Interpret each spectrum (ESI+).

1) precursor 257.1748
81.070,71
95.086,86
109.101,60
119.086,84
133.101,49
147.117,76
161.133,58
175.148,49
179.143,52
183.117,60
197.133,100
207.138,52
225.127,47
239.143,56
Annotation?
Likely formula C14H24O4 ([M+H]+, ion C14H25O4+). Confidence 0.79. Elutes at 10.1 min.
Assigned peaks: 207.138 = C13H19O2+; 179.143 = C12H19O+; 175.148 = C13H19+; 161.133 = C12H17+; 147.117 = C11H15+; 133.101 = C10H13+; 119.086 = C9H11+; 109.101 = C8H13+; 95.086 = C7H11+; 81.070 = C6H9+

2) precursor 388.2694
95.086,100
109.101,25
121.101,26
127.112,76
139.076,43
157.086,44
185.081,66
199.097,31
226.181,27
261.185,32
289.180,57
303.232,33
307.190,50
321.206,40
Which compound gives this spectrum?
Best ion formula, uncertain: C20H38NO6+. Confidence 0.63. Elutes at 10.1 min.
Assigned peaks: 321.206 = C19H29O4+; 307.190 = C18H27O4+; 289.180 = C18H25O3+; 261.185 = C17H25O2+; 226.181 = C13H24NO2+; 199.097 = C10H15O4+; 185.081 = C9H13O4+; 157.086 = C8H13O3+; 139.076 = C8H11O2+; 127.112 = C8H15O+; 121.101 = C9H13+; 109.101 = C8H13+; 95.086 = C7H11+

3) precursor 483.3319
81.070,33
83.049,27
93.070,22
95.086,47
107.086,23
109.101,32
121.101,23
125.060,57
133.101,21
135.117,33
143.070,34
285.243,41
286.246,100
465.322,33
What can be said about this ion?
Composition C27H47O7+; not identified further. Confidence 0.99. Elutes at 10.1 min.
Assigned peaks: 465.322 = C27H45O6+; 285.243 = C17H33O3+; 143.070 = C7H11O3+; 135.117 = C10H15+; 133.101 = C10H13+; 125.060 = C7H9O2+; 121.101 = C9H13+; 109.101 = C8H13+; 107.086 = C8H11+; 95.086 = C7H11+; 93.070 = C7H9+; 83.049 = C5H7O+; 81.070 = C6H9+

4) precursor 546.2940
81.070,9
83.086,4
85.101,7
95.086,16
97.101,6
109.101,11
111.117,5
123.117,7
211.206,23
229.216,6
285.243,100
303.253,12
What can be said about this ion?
Tentatively the lipid SQMG 14:0 (C23H44O11S, [M+NH4]+). Confidence 0.66. Elutes at 10.3 min.
Assigned peaks: 303.253 = C17H35O4+; 285.243 = C17H33O3+; 229.216 = C14H29O2+; 211.206 = C14H27O+; 123.117 = C9H15+; 111.117 = C8H15+; 109.101 = C8H13+; 97.101 = C7H13+; 95.086 = C7H11+; 85.101 = C6H13+; 83.086 = C6H11+; 81.070 = C6H9+

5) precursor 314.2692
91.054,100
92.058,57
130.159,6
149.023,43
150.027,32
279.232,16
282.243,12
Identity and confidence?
Composition C18H36NO3+; not identified further. This scan alone may not settle the call. Elutes at 10.6 min.

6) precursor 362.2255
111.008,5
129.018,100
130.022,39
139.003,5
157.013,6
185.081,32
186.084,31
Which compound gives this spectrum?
[M+H]+ of C18H32O7; best candidate, uncertain: Tributyl citrate, CCCCOC(=O)CC(O)(CC(=O)OCCCC)C(=O)OCCCC. What was isolated is the M+1 isotope of that ion. Confidence 0.57. Elutes at 10.6 min.

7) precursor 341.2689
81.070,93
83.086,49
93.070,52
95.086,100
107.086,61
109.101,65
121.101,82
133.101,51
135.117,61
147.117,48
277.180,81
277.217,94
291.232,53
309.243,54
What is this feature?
Likely formula C20H36O4 ([M+H]+, ion C20H37O4+). Likely class: Fatty Acyls. Confidence 0.74. Elutes at 10.6 min.
Assigned peaks: 309.243 = C19H33O3+; 291.232 = C19H31O2+; 277.217 = C18H29O2+; 147.117 = C11H15+; 135.117 = C10H15+; 133.101 = C10H13+; 121.101 = C9H13+; 109.101 = C8H13+; 107.086 = C8H11+; 95.086 = C7H11+; 93.070 = C7H9+; 83.086 = C6H11+; 81.070 = C6H9+

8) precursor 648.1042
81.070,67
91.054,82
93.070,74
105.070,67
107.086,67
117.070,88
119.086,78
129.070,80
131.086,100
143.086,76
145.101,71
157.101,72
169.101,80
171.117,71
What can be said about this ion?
Ranked ion formulas (unconfirmed): C24H26NO20+, score 0.61. Under C24H26NO20+: assigned ions: 171.117 C13H15+, 169.101 C13H13+, 157.101 C12H13+, 145.101 C11H13+, 143.086 C11H11+, 131.086 C10H11+, 129.070 C10H9+, 119.086 C9H11+, 117.070 C9H9+, 107.086 C8H11+, 105.070 C8H9+, 93.070 C7H9+, 91.054 C7H7+, 81.070 C6H9+. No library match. Elutes at 10.8 min.

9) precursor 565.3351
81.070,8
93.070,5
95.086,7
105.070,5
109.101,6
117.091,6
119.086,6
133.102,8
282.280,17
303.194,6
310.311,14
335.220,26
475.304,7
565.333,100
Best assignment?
Likely formula C29H50O9 ([M+Na]+, ion C29H50NaO9+). Another ion of the same compound would help confirm this. Confidence 0.75. Elutes at 10.8 min.
Assigned peaks: 565.333 = C29H50NaO9+ precursor; 475.304 = C26H44NaO6+; 335.220 = C18H32NaO4+; 303.194 = C17H28NaO3+; 133.102 = C10H13+; 119.086 = C9H11+; 117.091 = C6H13O2+; 109.101 = C8H13+; 105.070 = C8H9+; 95.086 = C7H11+; 93.070 = C7H9+; 81.070 = C6H9+

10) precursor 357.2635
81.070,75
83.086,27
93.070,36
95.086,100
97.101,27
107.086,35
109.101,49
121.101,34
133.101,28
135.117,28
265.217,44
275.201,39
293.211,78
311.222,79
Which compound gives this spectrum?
Likely formula C20H36O5 ([M+H]+, ion C20H37O5+). Confidence 0.85. Elutes at 10.9 min.
Assigned peaks: 311.222 = C18H31O4+; 293.211 = C18H29O3+; 275.201 = C18H27O2+; 265.217 = C17H29O2+; 135.117 = C10H15+; 133.101 = C10H13+; 121.101 = C9H13+; 109.101 = C8H13+; 107.086 = C8H11+; 97.101 = C7H13+; 95.086 = C7H11+; 93.070 = C7H9+; 83.086 = C6H11+; 81.070 = C6H9+

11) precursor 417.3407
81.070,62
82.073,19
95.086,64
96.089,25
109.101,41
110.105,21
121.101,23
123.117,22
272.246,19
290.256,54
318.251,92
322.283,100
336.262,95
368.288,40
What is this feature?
Composition C23H46NO5+; not identified further. What was isolated is the M+1 isotope of that ion. Elutes at 11.1 min.

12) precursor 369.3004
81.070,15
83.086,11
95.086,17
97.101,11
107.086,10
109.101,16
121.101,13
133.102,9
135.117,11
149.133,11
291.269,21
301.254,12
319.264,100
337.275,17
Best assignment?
Likely formula C22H40O4 ([M+H]+, ion C22H41O4+). Likely class: Fatty Acyls. Confidence 0.87. Elutes at 11.2 min.
Assigned peaks: 337.275 = C21H37O3+; 319.264 = C21H35O2+; 301.254 = C21H33O+; 291.269 = C20H35O+; 149.133 = C11H17+; 135.117 = C10H15+; 133.102 = C10H13+; 121.101 = C9H13+; 109.101 = C8H13+; 107.086 = C8H11+; 97.101 = C7H13+; 95.086 = C7H11+; 83.086 = C6H11+; 81.070 = C6H9+

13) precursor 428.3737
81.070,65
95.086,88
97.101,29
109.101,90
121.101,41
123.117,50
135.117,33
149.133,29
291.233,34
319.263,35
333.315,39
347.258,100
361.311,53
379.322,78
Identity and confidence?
Likely formula C25H46O4 ([M+NH4]+, ion C25H50NO4+). Confidence 0.97. Elutes at 11.4 min.
Assigned peaks: 379.322 = C24H43O3+; 361.311 = C24H41O2+; 333.315 = C23H41O+; 149.133 = C11H17+; 135.117 = C10H15+; 123.117 = C9H15+; 121.101 = C9H13+; 109.101 = C8H13+; 97.101 = C7H13+; 95.086 = C7H11+; 81.070 = C6H9+

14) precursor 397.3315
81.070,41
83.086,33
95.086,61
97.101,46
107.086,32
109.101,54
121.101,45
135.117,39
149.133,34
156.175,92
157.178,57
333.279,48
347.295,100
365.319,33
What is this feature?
Likely formula C24H44O4 ([M+H]+, ion C24H45O4+). Likely class: Fatty Acyls. Confidence 0.82. Elutes at 11.4 min.
Assigned peaks: 347.295 = C23H39O2+; 333.279 = C22H37O2+; 149.133 = C11H17+; 135.117 = C10H15+; 121.101 = C9H13+; 109.101 = C8H13+; 107.086 = C8H11+; 97.101 = C7H13+; 95.086 = C7H11+; 83.086 = C6H11+; 81.070 = C6H9+

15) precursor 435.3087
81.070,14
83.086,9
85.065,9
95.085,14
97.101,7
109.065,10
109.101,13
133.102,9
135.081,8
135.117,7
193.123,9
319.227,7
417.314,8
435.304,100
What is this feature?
Fragments with one fitting formula: 135.117 C10H15+, 135.081 C9H11O+, 133.102 C10H13+, 109.101 C8H13+, 109.065 C7H9O+, 97.101 C7H13+, 95.085 C7H11+, 85.065 C5H9O+, 83.086 C6H11+, 81.070 C6H9+. Ranked ion formulas (unconfirmed): C24H44NaO5+, score 0.10. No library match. Elutes at 11.5 min.

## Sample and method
Instrument: Q Exactive
This injection: run type: standard; material: DOM standard
Dataset: Moorea2021 Diel PearlJam Recharge
Accession: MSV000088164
